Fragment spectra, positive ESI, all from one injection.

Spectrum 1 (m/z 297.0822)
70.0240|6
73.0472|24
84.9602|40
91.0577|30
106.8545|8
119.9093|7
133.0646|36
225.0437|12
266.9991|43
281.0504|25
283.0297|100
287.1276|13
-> Reads as metal adduct ion. (p = 0.52). It comes off at 5.5 min.

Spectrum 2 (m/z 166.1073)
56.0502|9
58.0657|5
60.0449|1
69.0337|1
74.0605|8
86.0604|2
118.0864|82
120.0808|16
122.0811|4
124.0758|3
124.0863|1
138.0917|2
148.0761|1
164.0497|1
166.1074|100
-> [M+H]+ of C6H15NO4; best candidate, uncertain: 2-hydroxy-N,N-bis(2-hydroxyethyl)ethanamine oxide, [O-][N+](CCO)(CCO)CCO. Class: Organonitrogen compounds. (p = 0.63). It comes off at 5.5 min.
Assigned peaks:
- 166.1074 precursor
- 122.0811 C4H12NO3+ (C2H4O lost)
- 118.0864 C5H12NO2+ (CH4O2 lost)
- 74.0605 C3H8NO+ (C3H8O3 lost)
- 58.0657 C3H8N+
- 56.0502 C3H6N+
Chance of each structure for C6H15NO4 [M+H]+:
- 2-hydroxy-N,N-bis(2-hydroxyethyl)ethanamine oxide, [O-][N+](CCO)(CCO)CCO (63%)
- something else (37%)

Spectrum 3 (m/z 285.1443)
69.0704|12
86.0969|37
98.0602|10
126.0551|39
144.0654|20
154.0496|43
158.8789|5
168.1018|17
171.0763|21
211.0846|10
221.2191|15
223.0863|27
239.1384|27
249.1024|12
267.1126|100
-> Best ion formula, uncertain: C13H21N2O5+. (p = 0.55). It comes off at 5.6 min.
Assigned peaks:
- 239.1384 C12H19N2O3+ (CH2O2 lost)
- 211.0846 C10H13NO4+•
- 171.0763 C7H11N2O3+
- 168.1018 C9H14NO2+
- 154.0496 C7H8NO3+
- 144.0654 C6H10NO3+
- 126.0551 C6H8NO2+
- 98.0602 C5H8NO+
- 86.0969 C5H12N+
- 69.0704 C5H9+
Chance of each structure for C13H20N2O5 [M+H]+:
- CCC(C)C(NC(=O)CCN1C(=O)CCC1=O)C(=O)O (6%)
- CCC(C)C(NC(=O)C(C)N1C(=O)CCC1=O)C(=O)O (4%)
- something else (90%)

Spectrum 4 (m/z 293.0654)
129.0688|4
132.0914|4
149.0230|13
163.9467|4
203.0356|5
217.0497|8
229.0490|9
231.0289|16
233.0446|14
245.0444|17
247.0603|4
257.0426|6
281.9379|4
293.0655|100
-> Best ion formula, uncertain: C14H13O7+. (p = 0.87). It comes off at 5.6 min.
Assigned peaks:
- 293.0655 precursor
- 247.0603 C13H11O5+ (CH2O2 lost)
- 245.0444 C13H9O5+ (CH4O2 lost)
- 233.0446 C12H9O5+ (C2H4O2 lost)
- 231.0289 C12H7O5+ (C2H6O2 lost)
- 229.0490 C13H9O4+ (CH2O2 + H2O lost)
- 217.0497 C12H9O4+ (C2H4O3 lost)
- 149.0230 C8H5O3+

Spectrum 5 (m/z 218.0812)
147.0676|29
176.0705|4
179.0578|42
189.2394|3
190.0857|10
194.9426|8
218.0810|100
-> Best ion formula, uncertain: C12H12NO3+. (p = 0.53). It comes off at 5.6 min.
Assigned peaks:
- 218.0810 precursor
- 190.0857 C11H12NO2+ (CO lost)
- 179.0578 C9H9NO3+•
- 176.0705 C10H10NO2+ (C2H2O lost)
- 147.0676 C9H9NO+•

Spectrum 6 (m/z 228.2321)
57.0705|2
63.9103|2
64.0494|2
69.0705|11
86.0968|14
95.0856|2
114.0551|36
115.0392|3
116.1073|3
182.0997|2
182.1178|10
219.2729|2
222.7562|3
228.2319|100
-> Best ion formula, uncertain: C14H30NO+. It comes off at 5.7 min.

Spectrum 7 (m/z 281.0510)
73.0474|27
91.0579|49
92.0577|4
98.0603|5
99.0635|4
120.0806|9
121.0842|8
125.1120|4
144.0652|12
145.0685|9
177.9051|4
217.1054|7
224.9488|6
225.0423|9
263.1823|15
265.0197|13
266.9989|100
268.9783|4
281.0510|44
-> Reads as siloxane background ion. (p = 0.95). It comes off at 5.7 min.

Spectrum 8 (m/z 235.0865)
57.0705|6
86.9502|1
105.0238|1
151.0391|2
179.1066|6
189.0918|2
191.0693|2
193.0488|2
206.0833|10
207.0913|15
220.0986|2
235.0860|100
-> Best ion formula, uncertain: C15H11N2O+. This spectrum alone may not be enough to confirm it. (p = 0.84). It comes off at 5.8 min.
Assigned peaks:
- 235.0860 precursor
- 207.0913 C14H11N2+ (CO lost)
- 206.0833 C14H10N2+•

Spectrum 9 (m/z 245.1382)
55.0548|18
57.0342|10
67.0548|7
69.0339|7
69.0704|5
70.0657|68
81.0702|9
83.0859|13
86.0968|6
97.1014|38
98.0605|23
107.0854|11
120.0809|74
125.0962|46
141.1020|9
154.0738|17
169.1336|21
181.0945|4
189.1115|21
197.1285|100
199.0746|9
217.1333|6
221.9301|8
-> Precursor loses C6H10O5 to 83.0859. Fragments with one fitting formula: 169.1336 C9H17N2O+, 141.1020 C7H13N2O+, 125.0962 C8H13O+, 120.0809 C8H10N+, 107.0854 C8H11+, 98.0605 C5H8NO+, 97.1014 C7H13+, 86.0968 C5H12N+, 83.0859 C6H11+, 81.0702 C6H9+, 69.0704 C5H9+, 69.0339 C4H5O+. Often a marker: 120.0809 (phenylalanine immonium); isomers are possible. Formula: undetermined. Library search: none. It comes off at 5.9 min.

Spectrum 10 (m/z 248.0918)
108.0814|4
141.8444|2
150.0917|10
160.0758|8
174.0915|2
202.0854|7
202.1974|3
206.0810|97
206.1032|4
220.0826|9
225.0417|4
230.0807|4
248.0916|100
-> Best ion formula, uncertain: C13H14NO4+. (p = 0.51). It comes off at 5.9 min.
Assigned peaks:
- 248.0916 precursor
- 230.0807 C13H12NO3+ (H2O lost)
- 206.0810 C11H12NO3+ (C2H2O lost)
- 160.0758 C10H10NO+ (C3H4O3 lost)
- 150.0917 C9H12NO+ (C4H2O3 lost)
- 108.0814 C7H10N+

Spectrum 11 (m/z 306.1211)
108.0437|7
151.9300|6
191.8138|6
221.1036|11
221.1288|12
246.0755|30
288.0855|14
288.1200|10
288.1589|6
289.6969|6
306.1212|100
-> Composition C16H17N3NaO2+; not identified further. This ion alone may not settle the call. It comes off at 5.9 min.

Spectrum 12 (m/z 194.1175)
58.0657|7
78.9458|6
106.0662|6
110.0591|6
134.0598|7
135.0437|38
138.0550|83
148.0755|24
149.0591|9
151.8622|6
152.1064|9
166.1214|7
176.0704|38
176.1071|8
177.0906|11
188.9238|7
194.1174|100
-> Likely formula C11H15NO2 ([M+H]+, ion C11H16NO2+). (p = 0.73). It comes off at 6.0 min.
Assigned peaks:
- 194.1174 precursor
- 177.0906 C11H13O2+ (NH3 lost)
- 176.1071 C11H14NO+ (H2O lost)
- 152.1064 C9H14NO+ (C2H2O lost)
- 149.0591 C9H9O2+ (C2H7N lost)
- 148.0755 C9H10NO+ (C2H6O lost)
- 138.0550 C7H8NO2+ (C4H8 lost)
- 135.0437 C8H7O2+ (C3H9N lost)
- 134.0598 C8H8NO+ (C3H8O lost)
- 106.0662 C7H8N+ (C4H8O2 lost)
- 58.0657 C3H8N+
Chance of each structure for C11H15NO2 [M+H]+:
- Butyl 4-aminobenzoate, CCCCOC(=O)c1ccc(N)cc1 (6%)
- Tert-butyl 3-aminobenzoate, CC(C)(C)OC(=O)c1cccc(N)c1 (4%)
- something else (90%)

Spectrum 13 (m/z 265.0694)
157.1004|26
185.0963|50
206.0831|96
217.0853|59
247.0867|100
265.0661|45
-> Composition C12H10N4NaO2+; not identified further. This ion alone may not settle the call. It comes off at 6.1 min.

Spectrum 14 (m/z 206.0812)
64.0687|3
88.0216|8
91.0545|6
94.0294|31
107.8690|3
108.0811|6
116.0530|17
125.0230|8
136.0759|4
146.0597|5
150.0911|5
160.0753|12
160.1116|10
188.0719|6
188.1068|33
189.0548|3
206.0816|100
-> Best ion formula, uncertain: C11H12NO3+. It comes off at 6.1 min.

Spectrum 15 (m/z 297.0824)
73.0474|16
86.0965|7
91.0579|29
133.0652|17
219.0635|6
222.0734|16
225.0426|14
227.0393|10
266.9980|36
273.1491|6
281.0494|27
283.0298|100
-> Likely iron adduct ion: FeC10H25O4S+. (p = 0.68). It comes off at 6.2 min.

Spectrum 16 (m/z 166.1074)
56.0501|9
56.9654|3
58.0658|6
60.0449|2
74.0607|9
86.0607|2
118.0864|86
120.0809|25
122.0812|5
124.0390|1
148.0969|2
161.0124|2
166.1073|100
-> [M+H]+ of C6H15NO4; best candidate, uncertain: 2-hydroxy-N,N-bis(2-hydroxyethyl)ethanamine oxide, [O-][N+](CCO)(CCO)CCO. Class: Organonitrogen compounds. (p = 0.63). It comes off at 6.2 min.
Assigned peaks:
- 166.1073 precursor
- 122.0812 C4H12NO3+ (C2H4O lost)
- 118.0864 C5H12NO2+ (CH4O2 lost)
- 74.0607 C3H8NO+ (C3H8O3 lost)
- 58.0658 C3H8N+
- 56.0501 C3H6N+
Chance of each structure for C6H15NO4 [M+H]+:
- 2-hydroxy-N,N-bis(2-hydroxyethyl)ethanamine oxide, [O-][N+](CCO)(CCO)CCO (63%)
- something else (37%)

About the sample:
Source: Botrytis cinerea
Acquired on: Q Exactive HF
Method: native metabolomics, Q Exactive HF
Treatment: monoculture
Study: 20220712- Native metabolomics
